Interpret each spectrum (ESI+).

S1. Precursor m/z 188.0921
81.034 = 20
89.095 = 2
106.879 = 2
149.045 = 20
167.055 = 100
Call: Likely siloxane background ion. RT 103 s.

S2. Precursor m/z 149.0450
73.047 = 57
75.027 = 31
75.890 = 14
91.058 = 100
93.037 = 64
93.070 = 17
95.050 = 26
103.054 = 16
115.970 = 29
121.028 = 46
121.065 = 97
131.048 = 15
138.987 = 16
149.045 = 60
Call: Small ions: 103.054 C8H7+, 95.050 C6H7O+. RT 104 s.

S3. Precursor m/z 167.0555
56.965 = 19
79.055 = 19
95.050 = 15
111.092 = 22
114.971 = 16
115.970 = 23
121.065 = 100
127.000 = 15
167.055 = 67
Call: Unknown. RT 105 s.

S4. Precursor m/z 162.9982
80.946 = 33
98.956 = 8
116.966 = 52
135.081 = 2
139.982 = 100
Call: Likely inorganic or metal-containing ion. RT 107 s.

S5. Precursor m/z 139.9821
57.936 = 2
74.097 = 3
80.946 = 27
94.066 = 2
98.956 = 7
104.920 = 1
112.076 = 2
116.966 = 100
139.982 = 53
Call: Likely inorganic or metal-containing ion. RT 110 s.

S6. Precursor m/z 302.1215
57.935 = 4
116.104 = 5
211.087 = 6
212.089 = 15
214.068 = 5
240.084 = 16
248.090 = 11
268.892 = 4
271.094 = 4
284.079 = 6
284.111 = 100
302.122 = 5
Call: Best ion formula, uncertain: C16H17N2O4+. What was isolated is the M+1 isotope of that ion. RT 112 s.

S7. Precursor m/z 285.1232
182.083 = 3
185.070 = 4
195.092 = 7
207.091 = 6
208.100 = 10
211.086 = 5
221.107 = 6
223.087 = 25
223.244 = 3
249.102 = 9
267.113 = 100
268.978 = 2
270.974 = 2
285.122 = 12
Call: Tentatively Fusarindole D, O=C(CCC(O)CO)c1nccc2c1[nH]c1ccccc12 or a related isomer (C16H16N2O3, [M+H]+). Class: Harmala alkaloids. RT 115 s.
Ranked candidates for C16H16N2O3 [M+H]+: Fusarindole D, O=C(CCC(O)CO)c1nccc2c1[nH]c1ccccc12 (0.31); Fusarindole E, O=C(c1nccc2c1[nH]c1ccccc12)C(O)CCCO (0.08); CC(O)C(O)CC(=O)c1nccc2c1[nH]c1ccccc12 (in silico) (0.03); not listed (0.58)
Peak assignments: m/z 195.092 C13H11N2+ loss of C3H6O3; m/z 207.091 C14H11N2+ loss of C2H6O3; m/z 221.107 C15H13N2+ loss of CH2O2 + H2O; m/z 223.087 C14H11N2O+ loss of C2H6O2; m/z 249.102 C16H13N2O+ loss of 2 H2O; m/z 267.113 C16H15N2O2+ loss of H2O; m/z 285.122 C16H17N2O3+ (precursor)

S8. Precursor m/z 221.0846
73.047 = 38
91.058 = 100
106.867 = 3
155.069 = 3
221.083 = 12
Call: Likely metal adduct ion. A better scan would help confirm this. RT 116 s.

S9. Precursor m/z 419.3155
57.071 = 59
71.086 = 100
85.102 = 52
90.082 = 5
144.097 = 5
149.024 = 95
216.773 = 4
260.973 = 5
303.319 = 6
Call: Ion C26H43O4+, likely [M+H]+ of C26H42O4; structure open. RT 120 s.
Ranked candidates for C26H42O4 [M+H]+: Diisononyl phthalate, CC(C)CCCCCCOC(=O)c1ccccc1C(=O)OCCCCCCC(C)C (0.30); Bis(3,5,5-trimethylhexyl) phthalate, CC(CCOC(=O)c1ccccc1C(=O)OCCC(C)CC(C)(C)C)CC(C)(C)C (0.05); bis(2,4-dimethylheptyl) benzene-1,2-dicarboxylate, CCCC(C)CC(C)COC(=O)c1ccccc1C(=O)OCC(C)CC(C)CCC (0.03); not listed (0.62)
Peak assignments: m/z 57.071 C4H9+; m/z 71.086 C5H11+; m/z 85.102 C6H13+; m/z 149.024 C8H5O3+

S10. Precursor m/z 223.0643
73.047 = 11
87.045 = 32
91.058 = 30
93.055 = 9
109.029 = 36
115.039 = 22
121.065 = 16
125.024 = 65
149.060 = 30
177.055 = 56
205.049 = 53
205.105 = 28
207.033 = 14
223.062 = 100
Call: Small ions: 121.065 C8H9O+, 115.039 C5H7O3+, 93.055 C3H9O3+, 87.045 C4H7O2+. RT 122 s.

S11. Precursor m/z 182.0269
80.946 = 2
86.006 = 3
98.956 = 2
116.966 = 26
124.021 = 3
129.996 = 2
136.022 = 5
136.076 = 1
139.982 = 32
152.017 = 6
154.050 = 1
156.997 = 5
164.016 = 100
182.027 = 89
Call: Ion C8H8NO2S+, likely [M+H]+ of C8H7NO2S; structure open. RT 122 s.
Ranked candidates for C8H7NO2S [M+H]+: OCc1ccc(-c2nccs2)o1 (in silico) (0.21); not listed (0.79)
Peak assignments: m/z 136.022 C7H6NS+ loss of CH2O2; m/z 152.017 C7H6NOS+ loss of CH2O; m/z 164.016 C8H6NOS+ loss of H2O; m/z 182.027 C8H8NO2S+ (precursor)

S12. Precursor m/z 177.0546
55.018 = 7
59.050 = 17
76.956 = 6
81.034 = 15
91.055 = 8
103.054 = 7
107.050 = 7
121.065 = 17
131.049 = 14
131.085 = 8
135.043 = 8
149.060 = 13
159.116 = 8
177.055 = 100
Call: Composition C10H9O3+; not identified further. RT 123 s.
Peak assignments: m/z 55.018 C3H3O+; m/z 81.034 C5H5O+ loss of C5H4O2; m/z 91.055 C7H7+ loss of C3H2O3; m/z 103.054 C8H7+ loss of C2H2O3; m/z 107.050 C7H7O+ loss of C3H2O2; m/z 121.065 C8H9O+ loss of C2O2; m/z 131.049 C9H7O+ loss of CH2O2; m/z 149.060 C9H9O2+ loss of CO; m/z 177.055 C10H9O3+ (precursor)

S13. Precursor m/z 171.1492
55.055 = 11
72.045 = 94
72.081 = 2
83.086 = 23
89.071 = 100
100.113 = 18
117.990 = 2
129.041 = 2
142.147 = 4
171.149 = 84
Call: Ion C9H19N2O+, likely [M+H]+ of C9H18N2O; structure open. RT 127 s.
Ranked candidates for C9H18N2O [M+H]+: 3-Cyclohexyl-1,1-dimethylurea, CN(C)C(=O)NC1CCCCC1 (0.28); not listed (0.72)
Peak assignments: m/z 55.055 C4H7+; m/z 72.045 C3H6NO+ loss of C6H13N; m/z 83.086 C6H11+ loss of C3H8N2O; m/z 89.071 C3H9N2O+ loss of C6H10; m/z 100.113 C6H14N+ loss of C3H5NO; m/z 171.149 C9H19N2O+ (precursor)

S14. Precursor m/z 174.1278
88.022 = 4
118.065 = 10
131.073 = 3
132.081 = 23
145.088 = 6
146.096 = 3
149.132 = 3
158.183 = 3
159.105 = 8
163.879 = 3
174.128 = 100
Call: [M+H]+ of C12H15N; best candidate, uncertain: 2,2,4-Trimethyl-1,2-dihydroquinoline, CC1=CC(C)(C)Nc2ccccc21. Class: Quinolines and derivatives. RT 129 s.
Ranked candidates for C12H15N [M+H]+: 2,2,4-Trimethyl-1,2-dihydroquinoline, CC1=CC(C)(C)Nc2ccccc21 (0.65); not listed (0.35)
Peak assignments: m/z 118.065 C8H8N+ loss of C4H8; m/z 131.073 C9H9N+•; m/z 132.081 C9H10N+ loss of C3H6; m/z 145.088 C10H11N+•; m/z 146.096 C10H12N+ loss of C2H4; m/z 159.105 C11H13N+•; m/z 174.128 C12H16N+ (precursor)

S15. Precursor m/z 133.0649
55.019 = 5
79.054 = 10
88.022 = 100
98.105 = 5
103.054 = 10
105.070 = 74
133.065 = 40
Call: Composition C9H9O+; not identified further. RT 132 s.

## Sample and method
Organisms in the study include: Botrytis cinerea, Bacillus subtilis
Acquired on: Q Exactive HF
Method: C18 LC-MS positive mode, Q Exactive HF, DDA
Study: Botrytis-Bacillus - Interaction
